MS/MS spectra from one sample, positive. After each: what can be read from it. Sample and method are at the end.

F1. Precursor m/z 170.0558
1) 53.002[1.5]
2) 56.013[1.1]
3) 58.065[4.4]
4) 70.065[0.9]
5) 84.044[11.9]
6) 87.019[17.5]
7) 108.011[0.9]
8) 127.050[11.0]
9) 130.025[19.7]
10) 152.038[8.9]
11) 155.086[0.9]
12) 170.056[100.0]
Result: C6H8N3O3+; most likely C6H7N3O3 as [M+H]+. No structure assigned. It comes off at 17.7 min.
Assigned peaks: 53.002 = C3HO+ (loss of C3H7N3O2); 56.013 = C2H2NO+ (loss of C4H6N2O2); 58.065 = C3H8N+ (loss of C3N2O3); 70.065 = C4H8N+ (loss of C2N2O3); 84.044 = C4H6NO+ (loss of C2H2N2O2); 87.019 = C2H3N2O2+ (loss of C4H5NO); 127.050 = C5H7N2O2+ (loss of HNCO); 130.025 = C3H4N3O3+ (loss of C3H4); 170.056 = C6H8N3O3+ precursor
Candidates for C6H7N3O3 [M+H]+, with the chance of each: 6-prop-2-enoxy-1H-1,3,5-triazine-2,4-dione, C=CCOc1nc(=O)[nH]c(=O)[nH]1, p=0.12; 1-prop-2-enyl-1,3,5-triazinane-2,4,6-trione, C=CCn1c(=O)[nH]c(=O)[nH]c1=O, p=0.08; other, p=0.80

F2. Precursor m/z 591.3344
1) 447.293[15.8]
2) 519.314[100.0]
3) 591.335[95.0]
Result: Best ion formula, uncertain: C27H52NaO12+. It comes off at 17.7 min.

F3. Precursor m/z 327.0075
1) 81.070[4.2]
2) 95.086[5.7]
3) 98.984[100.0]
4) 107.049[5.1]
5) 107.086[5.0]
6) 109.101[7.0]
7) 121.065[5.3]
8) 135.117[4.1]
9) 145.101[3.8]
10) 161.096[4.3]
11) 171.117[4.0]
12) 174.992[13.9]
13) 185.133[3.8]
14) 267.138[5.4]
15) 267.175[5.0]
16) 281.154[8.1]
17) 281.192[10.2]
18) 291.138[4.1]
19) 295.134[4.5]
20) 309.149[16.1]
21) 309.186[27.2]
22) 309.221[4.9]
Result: C9H19Cl3O4P+; most likely C9H18Cl3O4P as [M+H]+. No structure assigned. Class: Organic phosphoric acids and derivatives. It comes off at 17.8 min.
Assigned peaks: 81.070 = C6H9+; 95.086 = C7H11+; 107.049 = C7H7O+; 107.086 = C8H11+; 109.101 = C8H13+; 121.065 = C8H9O+

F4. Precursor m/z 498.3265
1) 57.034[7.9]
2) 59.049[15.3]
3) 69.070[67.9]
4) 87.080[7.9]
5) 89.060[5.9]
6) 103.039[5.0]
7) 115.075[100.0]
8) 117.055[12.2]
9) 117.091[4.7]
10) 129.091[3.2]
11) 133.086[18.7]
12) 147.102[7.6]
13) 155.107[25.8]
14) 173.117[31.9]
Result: Best ion formula, uncertain: C23H48NO10+. It comes off at 17.8 min.
Assigned peaks: 57.034 = C3H5O+; 59.049 = C3H7O+; 69.070 = C5H9+; 87.080 = C5H11O+; 89.060 = C4H9O2+; 103.039 = C4H7O3+; 115.075 = C6H11O2+; 117.055 = C5H9O3+; 117.091 = C6H13O2+; 133.086 = C6H13O3+; 147.102 = C7H15O3+; 155.107 = C9H15O2+; 173.117 = C9H17O3+

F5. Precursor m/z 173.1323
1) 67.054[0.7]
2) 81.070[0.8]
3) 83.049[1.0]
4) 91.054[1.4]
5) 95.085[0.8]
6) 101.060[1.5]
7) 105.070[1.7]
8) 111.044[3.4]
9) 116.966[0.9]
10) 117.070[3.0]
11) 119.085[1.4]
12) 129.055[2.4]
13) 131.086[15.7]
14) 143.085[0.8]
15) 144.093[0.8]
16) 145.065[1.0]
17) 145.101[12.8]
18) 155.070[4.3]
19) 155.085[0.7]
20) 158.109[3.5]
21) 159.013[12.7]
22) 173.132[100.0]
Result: Best ion formula, uncertain: C13H17+. It comes off at 17.8 min.
Assigned peaks: 67.054 = C5H7+ (loss of C8H10); 81.070 = C6H9+ (loss of C7H8); 91.054 = C7H7+ (loss of C6H10); 95.085 = C7H11+ (loss of C6H6); 105.070 = C8H9+ (loss of C5H8); 117.070 = C9H9+ (loss of C4H8); 119.085 = C9H11+ (loss of C4H6); 131.086 = C10H11+ (loss of C3H6); 143.085 = C11H11+ (loss of C2H6); 145.101 = C11H13+ (loss of C2H4); 158.109 = C12H14+•; 173.132 = C13H17+ precursor
Candidates, with the chance of each: 1,1,6-Trimethyl-1,2-dihydronaphthalene, Cc1ccc2c(c1)C=CCC2(C)C as [M+H]+, p=0.09; 4,6,7-trimethyl-1,2,3,4-tetrahydronaphthalen-1-ol, Cc1cc2c(cc1C)C(O)CCC2C as [M+H-H2O]+, p=0.04; other, p=0.87

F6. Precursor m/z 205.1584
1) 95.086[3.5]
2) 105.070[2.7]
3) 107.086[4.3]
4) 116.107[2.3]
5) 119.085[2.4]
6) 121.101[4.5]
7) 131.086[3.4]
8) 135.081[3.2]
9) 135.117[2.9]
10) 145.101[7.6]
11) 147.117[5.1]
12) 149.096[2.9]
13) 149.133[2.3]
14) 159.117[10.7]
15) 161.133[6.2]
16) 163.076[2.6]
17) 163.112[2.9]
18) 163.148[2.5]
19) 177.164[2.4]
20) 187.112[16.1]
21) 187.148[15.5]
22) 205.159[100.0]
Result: The ion is C14H21O+. It comes off at 17.8 min.
Assigned peaks: 95.086 = C7H11+ (loss of C7H10O); 105.070 = C8H9+ (loss of C6H12O); 107.086 = C8H11+ (loss of C6H10O); 119.085 = C9H11+ (loss of C5H10O); 121.101 = C9H13+ (loss of C5H8O); 131.086 = C10H11+ (loss of C4H10O); 135.081 = C9H11O+ (loss of C5H10); 135.117 = C10H15+ (loss of C4H6O); 145.101 = C11H13+ (loss of C3H8O); 147.117 = C11H15+ (loss of C3H6O); 149.096 = C10H13O+ (loss of C4H8); 149.133 = C11H17+ (loss of C3H4O); 159.117 = C12H15+ (loss of C2H6O); 161.133 = C12H17+ (loss of C2H4O); 163.112 = C11H15O+ (loss of C3H6); 163.148 = C12H19+ (loss of C2H2O); 177.164 = C13H21+ (loss of CO); 187.148 = C14H19+ (loss of H2O); 205.159 = C14H21O+ precursor

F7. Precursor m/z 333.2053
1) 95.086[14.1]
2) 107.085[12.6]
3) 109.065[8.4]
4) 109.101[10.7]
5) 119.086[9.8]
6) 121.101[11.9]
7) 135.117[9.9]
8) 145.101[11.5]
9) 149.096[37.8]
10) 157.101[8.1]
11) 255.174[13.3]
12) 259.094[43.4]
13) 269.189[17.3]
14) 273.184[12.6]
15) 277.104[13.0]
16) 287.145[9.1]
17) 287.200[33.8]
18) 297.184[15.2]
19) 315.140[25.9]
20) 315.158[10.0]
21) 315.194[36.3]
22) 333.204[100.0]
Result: The ion is C20H29O4+. It comes off at 17.8 min.
Assigned peaks: 95.086 = C7H11+; 107.085 = C8H11+; 109.065 = C7H9O+; 109.101 = C8H13+; 119.086 = C9H11+; 121.101 = C9H13+; 135.117 = C10H15+ (loss of C10H14O4); 145.101 = C11H13+ (loss of C9H16O4); 149.096 = C10H13O+ (loss of C10H16O3); 157.101 = C12H13+ (loss of C8H16O4); 255.174 = C18H23O+ (loss of C2H6O3); 269.189 = C19H25O+ (loss of CH2O2 + H2O); 273.184 = C18H25O2+ (loss of C2H4O2); 287.200 = C19H27O2+ (loss of CH2O2); 297.184 = C20H25O2+ (loss of 2 H2O); 315.194 = C20H27O3+ (loss of H2O); 333.204 = C20H29O4+ precursor

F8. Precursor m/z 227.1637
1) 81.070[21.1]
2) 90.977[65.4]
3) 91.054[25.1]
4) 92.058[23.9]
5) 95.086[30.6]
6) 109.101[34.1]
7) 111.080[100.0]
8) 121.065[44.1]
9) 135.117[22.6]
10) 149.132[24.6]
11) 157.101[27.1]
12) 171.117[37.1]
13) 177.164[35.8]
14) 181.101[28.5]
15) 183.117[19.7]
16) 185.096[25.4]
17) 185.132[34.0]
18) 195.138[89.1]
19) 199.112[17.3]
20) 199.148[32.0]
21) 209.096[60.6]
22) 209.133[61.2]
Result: C13H23O3+; most likely C13H22O3 as [M+H]+. No structure assigned. It comes off at 17.8 min.
Assigned peaks: 81.070 = C6H9+ (loss of C7H14O3); 91.054 = C7H7+ (loss of C6H16O3); 95.086 = C7H11+ (loss of C6H12O3); 109.101 = C8H13+ (loss of C5H10O3); 111.080 = C7H11O+ (loss of C6H12O2); 121.065 = C8H9O+ (loss of C5H14O2); 135.117 = C10H15+ (loss of C3H8O3); 149.132 = C11H17+ (loss of C2H6O3); 157.101 = C12H13+ (loss of CH10O3); 195.138 = C12H19O2+ (loss of CH4O)
Candidates for C13H22O3 [M+H]+, with the chance of each: Methyl dihydrojasmonate, CCCCCC1C(=O)CCC1CC(=O)OC, p=0.14; other, p=0.86

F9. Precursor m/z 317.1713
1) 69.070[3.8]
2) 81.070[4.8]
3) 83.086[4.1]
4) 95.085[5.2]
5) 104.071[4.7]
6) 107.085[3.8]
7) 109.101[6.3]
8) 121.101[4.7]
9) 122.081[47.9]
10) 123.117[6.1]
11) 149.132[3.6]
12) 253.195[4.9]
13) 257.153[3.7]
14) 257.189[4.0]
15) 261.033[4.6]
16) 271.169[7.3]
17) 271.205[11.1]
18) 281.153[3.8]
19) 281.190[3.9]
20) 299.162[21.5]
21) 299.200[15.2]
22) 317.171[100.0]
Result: Best ion formula, uncertain: C17H26NaO4+. A better scan would help confirm this. It comes off at 17.8 min.

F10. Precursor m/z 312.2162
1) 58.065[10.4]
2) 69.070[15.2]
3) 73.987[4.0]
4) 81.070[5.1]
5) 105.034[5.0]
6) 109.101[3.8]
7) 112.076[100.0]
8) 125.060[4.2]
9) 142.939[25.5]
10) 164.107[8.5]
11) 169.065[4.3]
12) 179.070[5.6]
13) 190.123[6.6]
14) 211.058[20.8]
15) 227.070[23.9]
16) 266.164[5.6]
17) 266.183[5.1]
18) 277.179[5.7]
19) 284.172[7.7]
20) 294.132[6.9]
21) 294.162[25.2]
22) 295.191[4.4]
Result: Best ion formula, uncertain: C17H30NO4+. It comes off at 17.8 min.
Assigned peaks: 58.065 = C3H8N+; 69.070 = C5H9+; 81.070 = C6H9+; 105.034 = C7H5O+; 112.076 = C6H10NO+; 125.060 = C7H9O2+ (loss of C10H21NO2); 164.107 = C10H14NO+ (loss of C7H16O3); 169.065 = C12H9O+ (loss of C5H21NO3); 277.179 = C17H25O3+ (loss of H2O + NH3); 295.191 = C17H27O4+ (loss of NH3)

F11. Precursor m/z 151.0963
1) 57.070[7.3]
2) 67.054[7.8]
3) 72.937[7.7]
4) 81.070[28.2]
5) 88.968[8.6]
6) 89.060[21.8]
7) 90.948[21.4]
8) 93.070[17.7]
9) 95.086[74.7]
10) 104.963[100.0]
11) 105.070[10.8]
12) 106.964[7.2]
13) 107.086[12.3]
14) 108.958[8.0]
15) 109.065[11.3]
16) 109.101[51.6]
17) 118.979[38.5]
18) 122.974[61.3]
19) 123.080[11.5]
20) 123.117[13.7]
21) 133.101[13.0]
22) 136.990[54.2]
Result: C6H15O4+; most likely C6H14O4 as [M+H]+. No structure assigned. Some main peaks are unassigned, so the spectrum may be mixed. It comes off at 17.8 min.

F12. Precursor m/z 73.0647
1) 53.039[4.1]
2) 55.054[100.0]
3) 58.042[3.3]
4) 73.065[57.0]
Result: C4H9O+; most likely C4H8O as [M+H]+. No structure assigned. Class: Organooxygen compounds. It comes off at 17.8 min.
Assigned peaks: 55.054 = C4H7+ (loss of H2O); 73.065 = C4H9O+ precursor
Candidates for C4H8O [M+H]+, with the chance of each: Butanone, CCC(C)=O, p=0.47; 2-methylpropanal, CC(C)C=O, p=0.11; other, p=0.42

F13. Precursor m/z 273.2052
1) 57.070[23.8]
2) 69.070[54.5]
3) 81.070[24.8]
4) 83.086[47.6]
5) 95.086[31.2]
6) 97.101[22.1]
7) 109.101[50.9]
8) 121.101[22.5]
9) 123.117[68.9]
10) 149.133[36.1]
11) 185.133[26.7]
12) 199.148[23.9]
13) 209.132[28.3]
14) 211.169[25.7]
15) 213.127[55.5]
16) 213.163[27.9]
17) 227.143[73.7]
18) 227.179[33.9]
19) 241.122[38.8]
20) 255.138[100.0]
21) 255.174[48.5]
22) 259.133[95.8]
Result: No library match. No formula scored well. Small ions: 123.117 C9H15+, 109.101 C8H13+, 97.101 C7H13+, 95.086 C7H11+, 83.086 C6H11+, 81.070 C6H9+, 69.070 C5H9+, 57.070 C4H9+. It comes off at 17.9 min.

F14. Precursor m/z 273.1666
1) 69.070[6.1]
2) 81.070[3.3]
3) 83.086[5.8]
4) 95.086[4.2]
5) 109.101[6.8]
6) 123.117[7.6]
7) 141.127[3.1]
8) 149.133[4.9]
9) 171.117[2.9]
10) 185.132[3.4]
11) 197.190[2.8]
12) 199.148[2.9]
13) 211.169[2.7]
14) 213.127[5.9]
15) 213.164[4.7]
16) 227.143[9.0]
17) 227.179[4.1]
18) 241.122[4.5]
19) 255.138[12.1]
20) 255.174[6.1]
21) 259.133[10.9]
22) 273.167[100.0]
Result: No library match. No formula scored well. Small ions: 171.117 C13H15+, 149.133 C11H17+, 123.117 C9H15+, 109.101 C8H13+, 95.086 C7H11+, 83.086 C6H11+, 81.070 C6H9+, 69.070 C5H9+. It comes off at 17.9 min.

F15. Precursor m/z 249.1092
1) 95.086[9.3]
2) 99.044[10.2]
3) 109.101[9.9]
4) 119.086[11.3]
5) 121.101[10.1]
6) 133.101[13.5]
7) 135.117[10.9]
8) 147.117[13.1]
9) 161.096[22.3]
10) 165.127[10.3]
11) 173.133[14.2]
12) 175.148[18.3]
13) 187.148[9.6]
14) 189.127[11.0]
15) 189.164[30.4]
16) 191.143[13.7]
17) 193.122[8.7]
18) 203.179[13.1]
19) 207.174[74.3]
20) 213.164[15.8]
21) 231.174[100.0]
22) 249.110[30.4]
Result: Best ion formula, uncertain: C12H18NaO4+. Another ion of the same compound would help confirm this. It comes off at 17.9 min.

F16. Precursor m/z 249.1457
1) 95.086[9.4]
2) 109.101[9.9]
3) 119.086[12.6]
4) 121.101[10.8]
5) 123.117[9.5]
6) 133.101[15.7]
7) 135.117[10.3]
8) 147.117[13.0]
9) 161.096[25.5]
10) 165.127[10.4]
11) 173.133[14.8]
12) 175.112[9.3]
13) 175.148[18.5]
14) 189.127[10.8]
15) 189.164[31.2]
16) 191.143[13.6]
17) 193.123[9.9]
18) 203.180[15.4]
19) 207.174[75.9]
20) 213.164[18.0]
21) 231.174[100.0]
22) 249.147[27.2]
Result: Best ion formula, uncertain: C13H22NaO3+. It comes off at 17.9 min.

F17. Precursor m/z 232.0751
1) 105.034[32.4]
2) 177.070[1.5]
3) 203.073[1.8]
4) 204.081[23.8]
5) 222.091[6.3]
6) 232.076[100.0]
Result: Likely 2-Cyano-3,3-diphenylacrylic acid, N#CC(C(=O)O)=C(c1ccccc1)c1ccccc1 (C16H11NO2, [M+H-H2O]+). Class: Benzene and substituted derivatives. It comes off at 17.9 min.
Assigned peaks: 105.034 = C7H5O+ (loss of C9H5N); 177.070 = C14H9+ (loss of C2HNO); 204.081 = C15H10N+ (loss of CO); 232.076 = C16H10NO+ precursor
Candidates for C16H11NO2 [M+H-H2O]+, with the chance of each: 2-Cyano-3,3-diphenylacrylic acid, N#CC(C(=O)O)=C(c1ccccc1)c1ccccc1, p=0.80; other, p=0.20

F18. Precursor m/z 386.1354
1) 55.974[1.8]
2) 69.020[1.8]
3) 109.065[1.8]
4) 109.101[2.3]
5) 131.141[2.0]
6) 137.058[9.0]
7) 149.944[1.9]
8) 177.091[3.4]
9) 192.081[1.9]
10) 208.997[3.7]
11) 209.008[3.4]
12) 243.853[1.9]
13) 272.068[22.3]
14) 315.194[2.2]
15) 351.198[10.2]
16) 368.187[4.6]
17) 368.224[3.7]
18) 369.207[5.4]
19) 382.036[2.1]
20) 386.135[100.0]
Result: C22H21NNaO4+; most likely C22H21NO4 as [M+Na]+. No structure assigned. Another ion of the same compound would help confirm this. It comes off at 17.9 min.
Assigned peaks: 109.065 = C7H9O+; 109.101 = C8H13+; 137.058 = C6H10NaO2+; 177.091 = C11H13O2+; 192.081 = C14H10N+ (loss of C8H11NaO4); 272.068 = C16H11NNaO2+ (loss of C6H10O2); 386.135 = C22H21NNaO4+ precursor

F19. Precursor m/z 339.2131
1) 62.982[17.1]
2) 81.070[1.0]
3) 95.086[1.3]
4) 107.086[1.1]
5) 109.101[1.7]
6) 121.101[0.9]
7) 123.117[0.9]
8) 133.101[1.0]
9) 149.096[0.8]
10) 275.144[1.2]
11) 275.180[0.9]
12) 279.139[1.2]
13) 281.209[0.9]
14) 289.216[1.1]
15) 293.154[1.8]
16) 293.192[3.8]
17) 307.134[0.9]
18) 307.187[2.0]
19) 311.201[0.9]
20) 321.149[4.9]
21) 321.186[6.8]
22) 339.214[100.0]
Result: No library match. No formula scored well. Mass differences fit CH4O to 307.187. Small ions: 133.101 C10H13+, 123.117 C9H15+, 121.101 C9H13+, 109.101 C8H13+, 107.086 C8H11+, 95.086 C7H11+, 81.070 C6H9+. It comes off at 17.9 min.

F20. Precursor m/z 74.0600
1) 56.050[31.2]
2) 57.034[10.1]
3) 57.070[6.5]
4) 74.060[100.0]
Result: Best ion formula, uncertain: C3H8NO+. It comes off at 17.9 min.
Assigned peaks: 56.050 = C3H6N+ (loss of H2O); 57.034 = C3H5O+ (loss of NH3); 74.060 = C3H8NO+ precursor
Candidates for C3H7NO [M+H]+, with the chance of each: 2-aminoprop-2-en-1-ol, C=C(N)CO, p=0.15; N-Methylacetamide, CNC(C)=O, p=0.11; Propanamide, CCC(N)=O, p=0.09; 3-aminoprop-2-en-1-ol, NC=CCO, p=0.08; Aminoacetone, CC(=O)CN, p=0.07; other, p=0.50

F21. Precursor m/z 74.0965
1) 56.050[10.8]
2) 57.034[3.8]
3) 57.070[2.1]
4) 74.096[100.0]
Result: The ion is C4H12N+. It comes off at 17.9 min.

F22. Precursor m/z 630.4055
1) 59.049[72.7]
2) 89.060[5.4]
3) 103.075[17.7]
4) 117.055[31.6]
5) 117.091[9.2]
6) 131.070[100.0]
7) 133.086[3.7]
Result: C29H60NO13+; most likely C29H56O13 as [M+NH4]+. No structure assigned. It comes off at 17.9 min.
Assigned peaks: 59.049 = C3H7O+; 89.060 = C4H9O2+; 103.075 = C5H11O2+; 117.055 = C5H9O3+; 117.091 = C6H13O2+; 131.070 = C6H11O3+

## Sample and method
Instrument: Q Exactive HF
Setting: river, Luxembourg monitoring
Extract: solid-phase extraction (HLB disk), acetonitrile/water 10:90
Material: river surface water
Method: LC-HRMS Q Exactive HF, positive mode
Dataset: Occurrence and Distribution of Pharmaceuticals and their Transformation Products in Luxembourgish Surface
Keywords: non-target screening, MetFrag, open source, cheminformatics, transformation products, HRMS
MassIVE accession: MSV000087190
